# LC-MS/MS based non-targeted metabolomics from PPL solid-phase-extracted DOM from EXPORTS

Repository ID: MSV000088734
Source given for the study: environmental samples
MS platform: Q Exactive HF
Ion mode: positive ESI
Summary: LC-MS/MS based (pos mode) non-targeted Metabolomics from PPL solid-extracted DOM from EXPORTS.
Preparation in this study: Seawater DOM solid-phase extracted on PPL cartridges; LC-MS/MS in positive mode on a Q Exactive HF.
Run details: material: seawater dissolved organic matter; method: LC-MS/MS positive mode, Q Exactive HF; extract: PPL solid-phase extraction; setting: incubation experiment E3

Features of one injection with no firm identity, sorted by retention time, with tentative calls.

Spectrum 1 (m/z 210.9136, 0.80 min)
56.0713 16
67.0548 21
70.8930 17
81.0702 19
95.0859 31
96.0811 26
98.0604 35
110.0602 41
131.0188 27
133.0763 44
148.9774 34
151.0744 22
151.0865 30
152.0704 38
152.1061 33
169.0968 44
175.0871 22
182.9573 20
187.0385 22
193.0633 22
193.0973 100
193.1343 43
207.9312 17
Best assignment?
No annotation.

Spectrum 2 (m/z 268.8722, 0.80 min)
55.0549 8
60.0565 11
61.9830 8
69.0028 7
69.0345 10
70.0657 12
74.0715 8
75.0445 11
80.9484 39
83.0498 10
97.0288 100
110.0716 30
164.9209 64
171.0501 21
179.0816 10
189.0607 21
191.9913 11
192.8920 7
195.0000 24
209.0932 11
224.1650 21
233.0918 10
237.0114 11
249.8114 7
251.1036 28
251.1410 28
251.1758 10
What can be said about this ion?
Likely inorganic or metal-containing ion. This scan alone may not settle the call.

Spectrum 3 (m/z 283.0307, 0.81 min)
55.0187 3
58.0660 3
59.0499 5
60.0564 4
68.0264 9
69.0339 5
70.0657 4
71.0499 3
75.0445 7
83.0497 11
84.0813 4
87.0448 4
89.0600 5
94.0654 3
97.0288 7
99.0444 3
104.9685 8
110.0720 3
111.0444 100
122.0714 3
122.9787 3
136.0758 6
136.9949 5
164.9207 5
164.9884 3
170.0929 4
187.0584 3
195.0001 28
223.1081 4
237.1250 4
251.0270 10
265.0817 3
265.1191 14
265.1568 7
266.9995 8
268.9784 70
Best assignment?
Likely inorganic or metal-containing ion. This scan alone may not settle the call.

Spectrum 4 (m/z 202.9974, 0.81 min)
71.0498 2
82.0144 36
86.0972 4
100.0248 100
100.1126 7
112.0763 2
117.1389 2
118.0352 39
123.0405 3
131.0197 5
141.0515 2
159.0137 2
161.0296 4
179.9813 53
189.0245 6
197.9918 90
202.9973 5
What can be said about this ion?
Reads as magnesium adduct ion (MgC4H7N2O4S+).

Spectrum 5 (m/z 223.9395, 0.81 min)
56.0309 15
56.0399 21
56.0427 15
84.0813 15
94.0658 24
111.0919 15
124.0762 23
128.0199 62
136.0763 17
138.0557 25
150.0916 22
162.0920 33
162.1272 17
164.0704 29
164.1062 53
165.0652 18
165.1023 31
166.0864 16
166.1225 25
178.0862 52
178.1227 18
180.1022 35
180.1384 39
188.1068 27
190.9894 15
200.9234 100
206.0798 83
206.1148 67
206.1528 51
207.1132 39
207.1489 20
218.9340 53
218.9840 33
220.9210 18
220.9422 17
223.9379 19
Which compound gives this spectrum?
No confident match or formula.

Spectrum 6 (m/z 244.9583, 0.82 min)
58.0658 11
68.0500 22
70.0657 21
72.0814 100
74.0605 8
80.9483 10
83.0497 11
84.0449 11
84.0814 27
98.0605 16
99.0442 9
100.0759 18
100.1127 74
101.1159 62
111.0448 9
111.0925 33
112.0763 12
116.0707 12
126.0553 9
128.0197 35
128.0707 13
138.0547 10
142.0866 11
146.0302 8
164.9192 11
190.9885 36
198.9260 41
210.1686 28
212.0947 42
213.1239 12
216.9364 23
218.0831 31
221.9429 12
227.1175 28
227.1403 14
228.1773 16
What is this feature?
Likely inorganic or metal-containing ion. This scan alone may not settle the call.

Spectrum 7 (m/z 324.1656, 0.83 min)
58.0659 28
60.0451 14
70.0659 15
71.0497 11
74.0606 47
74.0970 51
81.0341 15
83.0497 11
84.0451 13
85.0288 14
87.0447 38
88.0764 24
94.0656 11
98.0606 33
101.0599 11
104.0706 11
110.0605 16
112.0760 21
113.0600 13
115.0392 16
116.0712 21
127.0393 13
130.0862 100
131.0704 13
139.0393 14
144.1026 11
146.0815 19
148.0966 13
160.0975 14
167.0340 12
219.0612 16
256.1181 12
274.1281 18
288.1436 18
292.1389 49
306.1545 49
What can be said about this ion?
C13H26NO8+; most likely C13H25NO8 as [M+H]+. No structure assigned. Class: Organooxygen compounds.
Assigned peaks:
m/z 58.0659 C3H8N+
m/z 60.0451 C2H6NO+
m/z 70.0659 C4H8N+
m/z 71.0497 C4H7O+
m/z 74.0606 C3H8NO+
m/z 74.0970 C4H12N+
m/z 81.0341 C5H5O+
m/z 83.0497 C5H7O+
m/z 84.0451 C4H6NO+
m/z 85.0288 C4H5O2+
m/z 87.0447 C4H7O2+
m/z 88.0764 C4H10NO+
m/z 94.0656 C6H8N+
m/z 98.0606 C5H8NO+
m/z 101.0599 C5H9O2+
m/z 104.0706 C4H10NO2+
m/z 110.0605 C6H8NO+
m/z 112.0760 C6H10NO+
m/z 113.0600 C6H9O2+
m/z 115.0392 C5H7O3+
m/z 116.0712 C5H10NO2+
m/z 127.0393 C6H7O3+
m/z 130.0862 C6H12NO2+
m/z 131.0704 C6H11O3+
m/z 139.0393 C7H7O3+
m/z 144.1026 C7H14NO2+
m/z 146.0815 C6H12NO3+
m/z 148.0966 C6H14NO3+
m/z 160.0975 C7H14NO3+
m/z 167.0340 C8H7O4+
m/z 256.1181 C12H18NO5+

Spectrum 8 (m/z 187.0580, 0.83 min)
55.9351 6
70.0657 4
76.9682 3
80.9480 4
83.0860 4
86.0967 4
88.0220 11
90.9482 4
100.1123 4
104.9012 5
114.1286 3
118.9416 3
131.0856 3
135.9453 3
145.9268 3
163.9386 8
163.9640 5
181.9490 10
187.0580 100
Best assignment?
Unassigned.

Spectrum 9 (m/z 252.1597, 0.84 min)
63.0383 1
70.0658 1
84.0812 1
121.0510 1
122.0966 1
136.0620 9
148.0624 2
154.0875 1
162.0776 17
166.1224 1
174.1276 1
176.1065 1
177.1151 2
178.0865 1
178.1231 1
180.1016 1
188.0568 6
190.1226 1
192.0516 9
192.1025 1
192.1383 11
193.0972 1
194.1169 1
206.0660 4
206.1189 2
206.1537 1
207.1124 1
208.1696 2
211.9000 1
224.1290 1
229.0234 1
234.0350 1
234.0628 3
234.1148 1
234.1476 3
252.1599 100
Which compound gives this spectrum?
The ion is C14H22NO3+. This scan alone may not settle the call.

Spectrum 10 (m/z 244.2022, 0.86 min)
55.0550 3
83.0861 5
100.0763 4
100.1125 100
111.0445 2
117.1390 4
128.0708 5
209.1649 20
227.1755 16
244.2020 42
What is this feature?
Tentatively N'-(6-aminohexyl)hexanediamide, NCCCCCCNC(=O)CCCCC(N)=O (C12H25N3O2, [M+H]+).
Assigned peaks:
m/z 83.0861 C6H11+
m/z 100.1125 C6H14N+
m/z 117.1390 C6H17N2+
m/z 128.0708 C6H10NO2+
m/z 209.1649 C12H21N2O+
m/z 227.1755 C12H23N2O2+
m/z 244.2020 C12H26N3O2+ (precursor)
Candidates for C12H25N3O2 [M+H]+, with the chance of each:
N'-(6-aminohexyl)hexanediamide, NCCCCCCNC(=O)CCCCC(N)=O: 0.52
not listed: 0.48

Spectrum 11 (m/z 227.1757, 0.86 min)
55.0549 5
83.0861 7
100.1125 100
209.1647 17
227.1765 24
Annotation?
Tentatively 1,8-diazacyclotetradecane-2,7-dione, O=C1CCCCC(=O)NCCCCCCN1 (C12H22N2O2, [M+H]+).
Assigned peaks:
m/z 55.0549 C4H7+
m/z 83.0861 C6H11+
m/z 100.1125 C6H14N+
m/z 209.1647 C12H21N2O+
m/z 227.1765 C12H23N2O2+ (precursor)
Candidates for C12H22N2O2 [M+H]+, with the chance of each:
1,8-diazacyclotetradecane-2,7-dione, O=C1CCCCC(=O)NCCCCCCN1: 0.64
not listed: 0.36

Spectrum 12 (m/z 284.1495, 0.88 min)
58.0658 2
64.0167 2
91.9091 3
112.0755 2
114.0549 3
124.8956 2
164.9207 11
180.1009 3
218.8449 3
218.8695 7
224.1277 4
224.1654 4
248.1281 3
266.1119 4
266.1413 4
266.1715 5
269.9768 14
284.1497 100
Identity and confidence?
Ion formula probably C14H22NO5+. This scan alone may not settle the call.

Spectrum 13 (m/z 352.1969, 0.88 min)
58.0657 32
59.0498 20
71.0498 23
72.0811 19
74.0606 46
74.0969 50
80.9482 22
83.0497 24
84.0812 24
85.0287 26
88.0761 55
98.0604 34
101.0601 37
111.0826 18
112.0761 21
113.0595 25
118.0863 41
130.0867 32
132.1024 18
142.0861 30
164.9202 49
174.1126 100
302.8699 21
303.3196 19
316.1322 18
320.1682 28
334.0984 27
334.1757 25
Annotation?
C15H30NO8+; most likely C15H29NO8 as [M+H]+. No structure assigned.
Assigned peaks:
m/z 58.0657 C3H8N+
m/z 59.0498 C3H7O+
m/z 71.0498 C4H7O+
m/z 72.0811 C4H10N+
m/z 74.0606 C3H8NO+
m/z 74.0969 C4H12N+
m/z 83.0497 C5H7O+
m/z 84.0812 C5H10N+
m/z 85.0287 C4H5O2+
m/z 88.0761 C4H10NO+
m/z 98.0604 C5H8NO+
m/z 101.0601 C5H9O2+
m/z 112.0761 C6H10NO+
m/z 113.0595 C6H9O2+
m/z 118.0863 C5H12NO2+
m/z 130.0867 C6H12NO2+
m/z 132.1024 C6H14NO2+
m/z 142.0861 C7H12NO2+
m/z 174.1126 C8H16NO3+
Candidates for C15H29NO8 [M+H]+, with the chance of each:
COC1OC(C)C(OC2OC(C)C(O)C(O)C2O)C(N(C)C)C1O (in silico): 0.10
COC1OC(C)C(O)C(O)C1OC1OC(C)C(O)C(N(C)C)C1O (in silico): 0.03
not listed: 0.87

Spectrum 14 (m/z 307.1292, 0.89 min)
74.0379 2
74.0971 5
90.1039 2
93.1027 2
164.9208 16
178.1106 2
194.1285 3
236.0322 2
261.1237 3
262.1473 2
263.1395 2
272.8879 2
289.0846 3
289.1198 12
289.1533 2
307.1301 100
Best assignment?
Ion formula probably C15H19N2O5+. This scan alone may not settle the call.

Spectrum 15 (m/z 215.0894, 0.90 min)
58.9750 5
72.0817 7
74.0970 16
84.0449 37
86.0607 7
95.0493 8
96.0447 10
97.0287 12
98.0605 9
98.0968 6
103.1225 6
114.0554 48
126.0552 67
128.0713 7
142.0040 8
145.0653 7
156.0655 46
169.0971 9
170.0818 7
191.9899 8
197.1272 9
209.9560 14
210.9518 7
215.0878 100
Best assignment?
By mass alone: 170.0818 C8H12NO3+, 98.0605 C5H8NO+, 96.0447 C5H6NO+, 86.0607 C4H8NO+, 84.0449 C4H6NO+. Commonly read as 84.0449 (glutamate or glutamine fragment), though other structures fit.

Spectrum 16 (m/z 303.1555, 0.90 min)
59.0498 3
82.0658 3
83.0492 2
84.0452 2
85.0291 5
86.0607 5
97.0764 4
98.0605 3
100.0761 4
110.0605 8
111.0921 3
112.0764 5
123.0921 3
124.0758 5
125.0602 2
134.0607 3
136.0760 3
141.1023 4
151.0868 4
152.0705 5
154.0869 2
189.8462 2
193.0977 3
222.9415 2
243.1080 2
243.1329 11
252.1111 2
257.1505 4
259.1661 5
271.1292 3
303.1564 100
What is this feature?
Ion formula probably C13H23N2O6+. This scan alone may not settle the call.
Assigned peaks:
m/z 59.0498 C3H7O+
m/z 82.0658 C5H8N+
m/z 83.0492 C5H7O+
m/z 84.0452 C4H6NO+
m/z 85.0291 C4H5O2+
m/z 86.0607 C4H8NO+
m/z 97.0764 C5H9N2+
m/z 98.0605 C5H8NO+
m/z 100.0761 C5H10NO+
m/z 110.0605 C6H8NO+
m/z 111.0921 C6H11N2+
m/z 112.0764 C6H10NO+
m/z 123.0921 C7H11N2+
m/z 124.0758 C7H10NO+
m/z 125.0602 C7H9O2+
m/z 134.0607 C8H8NO+
m/z 136.0760 C8H10NO+
m/z 141.1023 C7H13N2O+
m/z 151.0868 C8H11N2O+
m/z 152.0705 C8H10NO2+
m/z 154.0869 C8H12NO2+
m/z 193.0977 C10H13N2O2+
m/z 252.1111 C12H16N2O4+•
m/z 257.1505 C12H21N2O4+
m/z 259.1661 C12H23N2O4+
m/z 271.1292 C12H19N2O5+
m/z 303.1564 C13H23N2O6+ (precursor)
